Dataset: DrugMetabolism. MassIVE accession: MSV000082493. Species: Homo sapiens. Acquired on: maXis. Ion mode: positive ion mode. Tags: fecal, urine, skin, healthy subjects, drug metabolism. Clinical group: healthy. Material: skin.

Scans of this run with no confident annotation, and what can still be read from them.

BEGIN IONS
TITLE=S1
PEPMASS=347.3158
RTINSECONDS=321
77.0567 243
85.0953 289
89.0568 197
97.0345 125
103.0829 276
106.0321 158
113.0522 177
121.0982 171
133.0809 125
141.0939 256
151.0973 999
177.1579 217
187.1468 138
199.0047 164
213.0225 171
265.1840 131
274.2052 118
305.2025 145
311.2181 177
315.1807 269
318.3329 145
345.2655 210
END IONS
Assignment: Ion formula probably C20H43O4+. A better scan would help confirm this.

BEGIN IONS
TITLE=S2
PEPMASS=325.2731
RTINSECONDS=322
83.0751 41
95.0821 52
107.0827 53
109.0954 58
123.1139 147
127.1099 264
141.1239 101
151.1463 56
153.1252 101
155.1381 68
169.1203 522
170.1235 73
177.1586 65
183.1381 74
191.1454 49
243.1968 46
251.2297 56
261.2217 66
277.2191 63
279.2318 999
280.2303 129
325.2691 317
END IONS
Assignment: A weak lead: FA 18:2;O ethyl ester, C20H36O3, [M+H]+. Confidence 0.55.
Fragment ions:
- 325.2691 C20H37O3+ (precursor)
- 279.2318 C18H31O2+
- 261.2217 C18H29O+
- 243.1968 C14H27O3+
- 183.1381 C11H19O2+
- 169.1203 C10H17O2+
- 153.1252 C10H17O+
- 151.1463 C11H19+
- 127.1099 C8H15O+

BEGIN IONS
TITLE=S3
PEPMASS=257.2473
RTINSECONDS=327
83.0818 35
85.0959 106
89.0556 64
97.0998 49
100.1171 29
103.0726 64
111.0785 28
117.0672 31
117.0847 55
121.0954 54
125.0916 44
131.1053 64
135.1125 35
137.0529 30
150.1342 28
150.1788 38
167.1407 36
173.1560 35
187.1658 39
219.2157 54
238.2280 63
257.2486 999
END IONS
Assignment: Ion formula probably C16H33O2+.

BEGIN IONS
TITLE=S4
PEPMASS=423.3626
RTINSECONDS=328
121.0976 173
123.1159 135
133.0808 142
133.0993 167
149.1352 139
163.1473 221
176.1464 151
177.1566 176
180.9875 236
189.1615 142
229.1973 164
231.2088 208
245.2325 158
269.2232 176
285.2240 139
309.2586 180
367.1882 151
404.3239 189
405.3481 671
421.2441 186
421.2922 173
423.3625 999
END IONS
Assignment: Ion formula probably C30H47O+.

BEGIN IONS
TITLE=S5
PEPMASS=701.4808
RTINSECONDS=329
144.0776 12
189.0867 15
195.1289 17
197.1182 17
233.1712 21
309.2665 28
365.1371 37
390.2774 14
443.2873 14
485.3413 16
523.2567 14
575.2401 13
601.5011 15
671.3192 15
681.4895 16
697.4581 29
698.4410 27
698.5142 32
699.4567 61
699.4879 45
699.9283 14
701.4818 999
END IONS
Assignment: Ion formula probably C36H70NaO11+. A better scan would help confirm this.

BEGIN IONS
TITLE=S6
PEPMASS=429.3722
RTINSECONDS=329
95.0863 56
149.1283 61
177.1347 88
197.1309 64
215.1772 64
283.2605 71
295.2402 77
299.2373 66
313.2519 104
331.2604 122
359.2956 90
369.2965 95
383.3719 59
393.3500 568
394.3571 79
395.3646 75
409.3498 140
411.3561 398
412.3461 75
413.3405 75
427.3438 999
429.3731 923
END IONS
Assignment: Ion formula probably C29H49O2+. Confidence 0.83.
Fragment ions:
- 429.3731 C29H49O2+ (precursor)
- 413.3405 C28H45O2+
- 411.3561 C29H47O+
- 393.3500 C29H45+
- 359.2956 C24H39O2+
- 331.2604 C22H35O2+
- 313.2519 C22H33O+
- 299.2373 C21H31O+
- 283.2605 C18H35O2+
- 215.1772 C16H23+
- 197.1309 C15H17+
- 95.0863 C7H11+

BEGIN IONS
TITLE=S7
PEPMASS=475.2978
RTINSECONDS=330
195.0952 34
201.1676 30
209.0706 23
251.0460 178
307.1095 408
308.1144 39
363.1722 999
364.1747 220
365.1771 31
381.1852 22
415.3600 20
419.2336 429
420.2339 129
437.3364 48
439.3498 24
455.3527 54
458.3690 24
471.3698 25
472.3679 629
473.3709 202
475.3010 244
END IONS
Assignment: [M+H]+ of C28H43O4P; best candidate, uncertain: bis(2,4-ditert-butylphenyl) hydrogen phosphate, CC(C)(C)c1ccc(OP(=O)(O)Oc2ccc(C(C)(C)C)cc2C(C)(C)C)c(C(C)(C)C)c1. Confidence 0.58.
Fragment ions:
- 419.2336 C24H36O4P+
- 363.1722 C20H28O4P+
- 307.1095 C16H20O4P+
Structure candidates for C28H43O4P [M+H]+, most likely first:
- bis(2,4-ditert-butylphenyl) hydrogen phosphate, CC(C)(C)c1ccc(OP(=O)(O)Oc2ccc(C(C)(C)C)cc2C(C)(C)C)c(C(C)(C)C)c1 58%
- bis(3,5-ditert-butylphenyl) hydrogen phosphate, CC(C)(C)c1cc(OP(=O)(O)Oc2cc(C(C)(C)C)cc(C(C)(C)C)c2)cc(C(C)(C)C)c1 4%
- something else 38%

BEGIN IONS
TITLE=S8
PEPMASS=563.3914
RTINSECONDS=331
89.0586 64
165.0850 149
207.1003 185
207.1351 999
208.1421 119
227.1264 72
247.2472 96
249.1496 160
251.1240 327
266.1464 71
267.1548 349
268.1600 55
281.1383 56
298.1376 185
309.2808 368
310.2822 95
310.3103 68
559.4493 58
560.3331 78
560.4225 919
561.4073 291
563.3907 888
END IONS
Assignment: Ion formula probably C31H56NaO7+. This ion alone may not settle the call. Confidence 0.58.
Fragment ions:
- 563.3907 C31H56NaO7+ (precursor)
- 281.1383 C15H21O5+
- 267.1548 C13H24NaO4+
- 249.1496 C15H21O3+

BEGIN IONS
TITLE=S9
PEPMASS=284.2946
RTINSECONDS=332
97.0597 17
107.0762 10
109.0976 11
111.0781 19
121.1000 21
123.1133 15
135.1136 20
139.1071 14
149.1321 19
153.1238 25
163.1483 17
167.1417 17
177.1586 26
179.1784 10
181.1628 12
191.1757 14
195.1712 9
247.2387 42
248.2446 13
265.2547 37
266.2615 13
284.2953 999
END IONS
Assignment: Ion formula probably C18H38NO+.

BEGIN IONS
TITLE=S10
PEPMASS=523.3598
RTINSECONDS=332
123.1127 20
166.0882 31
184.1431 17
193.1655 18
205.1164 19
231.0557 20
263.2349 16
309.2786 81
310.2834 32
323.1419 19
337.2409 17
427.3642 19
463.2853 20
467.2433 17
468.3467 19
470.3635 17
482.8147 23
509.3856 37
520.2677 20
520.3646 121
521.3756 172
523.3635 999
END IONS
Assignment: Ion formula probably C28H52NaO7+. A better scan would help confirm this.

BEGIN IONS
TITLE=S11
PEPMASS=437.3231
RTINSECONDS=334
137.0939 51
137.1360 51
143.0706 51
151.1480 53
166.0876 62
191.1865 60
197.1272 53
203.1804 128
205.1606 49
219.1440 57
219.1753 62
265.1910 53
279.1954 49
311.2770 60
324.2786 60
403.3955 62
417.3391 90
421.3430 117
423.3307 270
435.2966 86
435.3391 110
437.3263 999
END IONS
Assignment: Ion formula probably C24H46NaO5+. This ion alone may not settle the call.

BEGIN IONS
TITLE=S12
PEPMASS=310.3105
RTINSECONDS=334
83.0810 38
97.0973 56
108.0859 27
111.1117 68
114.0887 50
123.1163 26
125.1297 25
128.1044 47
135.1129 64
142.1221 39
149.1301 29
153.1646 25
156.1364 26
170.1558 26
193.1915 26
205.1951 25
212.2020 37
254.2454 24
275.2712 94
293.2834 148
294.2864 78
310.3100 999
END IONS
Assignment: Probably FA 20:1 amide, C20H39NO, as [M+H]+.

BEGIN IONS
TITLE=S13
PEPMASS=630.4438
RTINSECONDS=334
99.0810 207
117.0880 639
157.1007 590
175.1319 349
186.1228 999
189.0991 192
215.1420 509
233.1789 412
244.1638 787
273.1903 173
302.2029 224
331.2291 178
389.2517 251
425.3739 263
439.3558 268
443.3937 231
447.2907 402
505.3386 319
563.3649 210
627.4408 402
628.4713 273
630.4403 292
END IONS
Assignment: By mass alone: 157.1007 C12H13+.

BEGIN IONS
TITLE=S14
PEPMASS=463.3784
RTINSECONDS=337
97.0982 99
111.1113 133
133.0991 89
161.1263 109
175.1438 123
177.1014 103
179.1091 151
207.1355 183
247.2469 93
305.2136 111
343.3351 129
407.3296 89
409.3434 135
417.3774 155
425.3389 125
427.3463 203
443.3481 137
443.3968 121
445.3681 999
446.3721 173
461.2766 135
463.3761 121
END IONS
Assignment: Ion formula probably C29H51O4+.

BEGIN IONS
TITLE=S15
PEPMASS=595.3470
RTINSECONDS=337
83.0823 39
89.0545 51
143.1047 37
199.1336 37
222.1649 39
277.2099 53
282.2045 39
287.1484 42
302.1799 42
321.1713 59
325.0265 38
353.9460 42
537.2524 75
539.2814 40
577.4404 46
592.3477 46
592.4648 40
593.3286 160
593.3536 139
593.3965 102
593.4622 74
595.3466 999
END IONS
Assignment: Ion formula probably C30H52NaO10+. This ion alone may not settle the call.

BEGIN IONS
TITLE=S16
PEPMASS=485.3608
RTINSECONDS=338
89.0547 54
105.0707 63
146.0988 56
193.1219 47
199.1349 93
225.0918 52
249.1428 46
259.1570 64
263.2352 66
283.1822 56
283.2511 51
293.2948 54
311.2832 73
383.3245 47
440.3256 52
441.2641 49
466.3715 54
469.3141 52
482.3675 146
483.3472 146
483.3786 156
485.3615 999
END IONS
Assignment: Ion formula probably C29H50NaO4+. This ion alone may not settle the call.

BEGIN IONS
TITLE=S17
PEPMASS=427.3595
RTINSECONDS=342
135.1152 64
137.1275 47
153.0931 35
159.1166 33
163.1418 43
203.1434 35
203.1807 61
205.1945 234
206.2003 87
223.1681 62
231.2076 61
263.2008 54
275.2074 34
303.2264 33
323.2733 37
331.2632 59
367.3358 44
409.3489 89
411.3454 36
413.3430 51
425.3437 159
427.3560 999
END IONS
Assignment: Ion formula probably C29H47O2+. Confidence 0.57.
Fragment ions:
- 427.3560 C29H47O2+ (precursor)
- 413.3430 C28H45O2+
- 409.3489 C29H45O+
- 367.3358 C27H43+
- 331.2632 C22H35O2+
- 323.2733 C24H35+
- 263.2008 C17H27O2+
- 231.2076 C17H27+
- 223.1681 C14H23O2+
- 205.1945 C15H25+
- 203.1434 C14H19O+
- 159.1166 C12H15+
- 135.1152 C10H15+

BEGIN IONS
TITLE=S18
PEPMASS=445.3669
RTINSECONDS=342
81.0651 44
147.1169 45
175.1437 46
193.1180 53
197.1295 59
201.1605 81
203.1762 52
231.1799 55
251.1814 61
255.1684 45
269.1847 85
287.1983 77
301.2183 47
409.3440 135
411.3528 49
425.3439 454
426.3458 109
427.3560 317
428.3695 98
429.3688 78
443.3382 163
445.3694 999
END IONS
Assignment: Ion formula probably C29H49O3+.

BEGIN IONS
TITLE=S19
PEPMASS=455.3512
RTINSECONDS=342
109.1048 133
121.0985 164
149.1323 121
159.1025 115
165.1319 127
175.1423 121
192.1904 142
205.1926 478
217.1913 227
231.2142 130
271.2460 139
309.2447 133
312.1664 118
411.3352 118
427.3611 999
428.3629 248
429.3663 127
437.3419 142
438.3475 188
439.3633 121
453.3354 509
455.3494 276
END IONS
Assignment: Ion formula probably C30H47O3+.

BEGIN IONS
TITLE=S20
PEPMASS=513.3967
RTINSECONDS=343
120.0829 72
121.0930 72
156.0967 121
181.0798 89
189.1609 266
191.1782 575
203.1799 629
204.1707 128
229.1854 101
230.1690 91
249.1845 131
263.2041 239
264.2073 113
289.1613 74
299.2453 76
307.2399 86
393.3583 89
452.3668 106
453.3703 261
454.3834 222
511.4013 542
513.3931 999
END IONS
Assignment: The ion is C33H53O4+. A better scan would help confirm this. Confidence 0.93.
Fragment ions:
- 513.3931 C33H53O4+ (precursor)
- 453.3703 C31H49O2+
- 307.2399 C23H31+
- 249.1845 C16H25O2+
- 203.1799 C15H23+
- 191.1782 C14H23+
- 189.1609 C14H21+

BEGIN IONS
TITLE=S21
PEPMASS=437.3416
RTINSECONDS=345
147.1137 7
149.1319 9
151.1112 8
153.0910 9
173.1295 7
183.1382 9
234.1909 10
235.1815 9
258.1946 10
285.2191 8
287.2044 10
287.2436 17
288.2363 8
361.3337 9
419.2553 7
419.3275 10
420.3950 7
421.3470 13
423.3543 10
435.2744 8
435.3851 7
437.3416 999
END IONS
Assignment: Ion formula probably C30H45O2+. A better scan would help confirm this.

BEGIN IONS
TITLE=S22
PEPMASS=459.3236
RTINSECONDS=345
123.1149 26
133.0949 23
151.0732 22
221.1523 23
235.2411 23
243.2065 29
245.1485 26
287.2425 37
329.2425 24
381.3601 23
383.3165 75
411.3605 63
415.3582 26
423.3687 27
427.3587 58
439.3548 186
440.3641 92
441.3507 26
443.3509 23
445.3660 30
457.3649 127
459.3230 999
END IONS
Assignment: Ion formula probably C30H44NaO2+. This ion alone may not settle the call.
